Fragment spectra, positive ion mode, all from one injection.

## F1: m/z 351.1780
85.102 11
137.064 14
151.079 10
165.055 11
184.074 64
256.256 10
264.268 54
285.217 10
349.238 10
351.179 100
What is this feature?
Low-mass fragments fit 85.102 C6H13+. RT 472 s.

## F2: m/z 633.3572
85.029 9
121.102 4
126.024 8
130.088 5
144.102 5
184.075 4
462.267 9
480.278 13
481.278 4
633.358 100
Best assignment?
Low-mass fragments fit 121.102 C9H13+, 85.029 C4H5O2+. RT 461 s.

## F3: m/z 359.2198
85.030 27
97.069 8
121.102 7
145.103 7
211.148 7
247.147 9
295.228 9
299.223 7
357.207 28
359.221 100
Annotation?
Ion formula probably C20H32NaO4+. RT 460 s.

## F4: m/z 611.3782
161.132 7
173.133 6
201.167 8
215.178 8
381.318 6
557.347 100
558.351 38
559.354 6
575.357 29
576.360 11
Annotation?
Ion formula probably C33H55O10+. RT 462 s.

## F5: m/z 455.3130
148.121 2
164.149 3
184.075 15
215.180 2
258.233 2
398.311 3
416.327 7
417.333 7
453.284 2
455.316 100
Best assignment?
Unassigned. RT 474 s.

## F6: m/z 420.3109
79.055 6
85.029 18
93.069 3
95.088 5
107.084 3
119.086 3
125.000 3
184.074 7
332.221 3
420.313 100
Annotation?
Formula candidates: C25H42NO4+ 0.71. The first would be C25H41NO4 as [M+H]+. If C25H42NO4+: main product ions: 119.086 C9H11+, 85.029 C4H5O2+, 79.055 C6H7+. RT 469 s.

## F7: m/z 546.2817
124.998 7
184.075 100 C5H15NO4P+
185.075 9
259.207 7 C18H27O+
269.229 8
361.275 73 C23H37O3+
362.275 21
543.322 15
544.342 25
546.284 7 C26H45NO9P+ (precursor)
What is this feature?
Ion formula probably C26H45NO9P+. (p = 0.62). RT 474 s.

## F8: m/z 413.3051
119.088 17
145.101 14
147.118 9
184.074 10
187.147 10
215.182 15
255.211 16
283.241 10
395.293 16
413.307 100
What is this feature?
Low-mass fragments fit 147.118 C11H15+. RT 479 s.

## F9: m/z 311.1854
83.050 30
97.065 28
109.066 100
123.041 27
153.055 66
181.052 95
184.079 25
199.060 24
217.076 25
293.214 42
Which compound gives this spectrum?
C17H27O5+; most likely C17H26O5 as [M+H]+. No structure assigned. Much of the strong signal is not assigned to this ion. RT 475 s.

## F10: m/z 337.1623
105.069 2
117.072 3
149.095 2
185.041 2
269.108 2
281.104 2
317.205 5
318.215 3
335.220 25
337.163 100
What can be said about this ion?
Unassigned. RT 458 s.

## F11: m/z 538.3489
86.097 8 C5H12N+
104.107 57 C5H14NO+
125.000 9 C2H6O4P+
146.982 7
184.074 94 C5H15NO4P+
498.488 8
504.317 11
520.343 22 C26H51NO7P+
536.348 15
538.350 100 C26H53NO8P+ (precursor)
Best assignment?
Tentatively the lipid LPC 18:1;O (C26H52NO8P, [M+H]+). (p = 0.68). RT 456 s.

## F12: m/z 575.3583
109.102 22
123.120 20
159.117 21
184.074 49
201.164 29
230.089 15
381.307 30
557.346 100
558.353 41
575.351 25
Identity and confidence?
Low-mass fragments fit 159.117 C12H15+, 109.102 C8H13+. RT 462 s.

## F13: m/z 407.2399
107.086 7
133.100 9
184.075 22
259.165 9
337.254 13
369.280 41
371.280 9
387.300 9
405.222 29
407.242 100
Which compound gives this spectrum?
Low-mass fragments fit 107.086 C8H11+. RT 458 s.

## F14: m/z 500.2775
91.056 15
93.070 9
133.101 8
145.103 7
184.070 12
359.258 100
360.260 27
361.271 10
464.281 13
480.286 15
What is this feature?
Ion formula probably C25H43NO7P+. RT 457 s.

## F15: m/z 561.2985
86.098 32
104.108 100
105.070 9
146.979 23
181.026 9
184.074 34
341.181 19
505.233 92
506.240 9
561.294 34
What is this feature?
Low-mass fragments fit 105.070 C8H9+, 104.108 C5H14NO+. RT 467 s.

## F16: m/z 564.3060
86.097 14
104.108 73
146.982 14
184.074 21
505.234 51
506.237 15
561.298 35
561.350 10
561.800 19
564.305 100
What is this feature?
Neutral losses: C3H9N to 505.234. Low-mass fragments fit 104.108 C5H14NO+, 86.097 C5H12N+. RT 467 s.

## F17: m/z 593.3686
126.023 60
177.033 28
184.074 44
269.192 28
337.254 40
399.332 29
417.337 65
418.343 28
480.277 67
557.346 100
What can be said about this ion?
Neutral losses: C6H8O6 to 417.337. RT 461 s.

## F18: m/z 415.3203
119.085 14 C9H11+
184.073 10
213.165 14 C16H21+
254.203 12 C19H26+•
255.209 28
379.300 11 C27H39O+
397.310 100 C27H41O2+
398.314 25
413.302 11
415.321 41 C27H43O3+ (precursor)
Which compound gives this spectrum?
The ion is C27H43O3+. A better scan would help confirm this. (p = 0.90). RT 477 s.

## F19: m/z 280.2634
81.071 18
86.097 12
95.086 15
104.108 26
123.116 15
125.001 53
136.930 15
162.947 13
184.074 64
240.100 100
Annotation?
Low-mass fragments fit 104.108 C5H14NO+, 95.086 C7H11+, 86.097 C5H12N+, 81.071 C6H9+. RT 478 s.

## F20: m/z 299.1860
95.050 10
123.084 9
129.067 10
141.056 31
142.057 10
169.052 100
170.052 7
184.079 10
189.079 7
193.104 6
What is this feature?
Ion formula probably C16H27O5+. A better scan would help confirm this. Much of the strong signal is not assigned to this ion. RT 456 s.

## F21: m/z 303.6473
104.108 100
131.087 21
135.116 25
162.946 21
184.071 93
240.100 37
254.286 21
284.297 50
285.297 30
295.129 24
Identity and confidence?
No annotation. RT 491 s.

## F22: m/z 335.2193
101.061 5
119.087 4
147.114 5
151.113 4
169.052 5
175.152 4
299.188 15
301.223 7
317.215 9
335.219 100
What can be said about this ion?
Low-mass fragments fit 151.113 C10H15O+, 119.087 C9H11+, 101.061 C5H9O2+. RT 457 s.

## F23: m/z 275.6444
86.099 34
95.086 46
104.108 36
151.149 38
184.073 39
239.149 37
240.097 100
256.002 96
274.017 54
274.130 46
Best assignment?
Not annotated. RT 470 s.

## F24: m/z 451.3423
135.119 7
161.132 8
175.150 11
203.182 7
243.212 10 C18H27+
311.258 15 C19H35O3+
397.313 12 C27H41O2+
415.321 100 C27H43O3+
416.326 24
417.327 9
Which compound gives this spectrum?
C27H47O5+; most likely C27H46O5 as [M+H]+. No structure assigned. (p = 0.74). RT 458 s.

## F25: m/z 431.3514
124.087 3
125.000 4
151.076 100 C9H11O2+
152.078 9
165.089 4
184.072 13
395.286 4
397.310 7 C27H41O2+
413.334 3
What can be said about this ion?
Ion formula probably C28H47O3+. (p = 0.77). RT 496 s.

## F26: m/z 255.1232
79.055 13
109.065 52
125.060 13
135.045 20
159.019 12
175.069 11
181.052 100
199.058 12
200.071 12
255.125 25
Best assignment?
Ion formula probably C13H19O5+. A better scan would help confirm this. Much of the strong signal is not assigned to this ion. RT 470 s.

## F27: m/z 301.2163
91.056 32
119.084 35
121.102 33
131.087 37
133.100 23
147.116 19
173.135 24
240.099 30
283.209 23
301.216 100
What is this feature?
Low-mass fragments fit 121.102 C9H13+. RT 493 s.

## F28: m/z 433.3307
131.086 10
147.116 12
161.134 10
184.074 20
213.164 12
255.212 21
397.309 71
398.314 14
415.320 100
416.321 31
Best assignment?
The ion is C27H45O4+. A better scan would help confirm this. RT 475 s.

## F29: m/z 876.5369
146.982 36
184.074 32 C5H15NO4P+
361.270 8
383.256 18 C18H40O6P+
507.248 42
508.248 11
542.329 5 C28H49NO7P+
566.321 100
567.324 34
568.329 10
What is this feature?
Tentatively the lipid PC 40:9;O3 (C48H78NO11P, [M+H]+). (p = 0.61). RT 482 s.

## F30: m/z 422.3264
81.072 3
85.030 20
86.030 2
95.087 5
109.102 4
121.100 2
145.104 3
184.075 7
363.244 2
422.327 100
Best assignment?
Low-mass fragments fit 109.102 C8H13+, 85.030 C4H5O2+. RT 495 s.

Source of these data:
Sample origin: Mus musculus
MS platform: maXis 4G
Preparation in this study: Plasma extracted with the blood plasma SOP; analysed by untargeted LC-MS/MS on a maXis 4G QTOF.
Group: germ-free mouse
Data set: Nobel twin study blood plasma
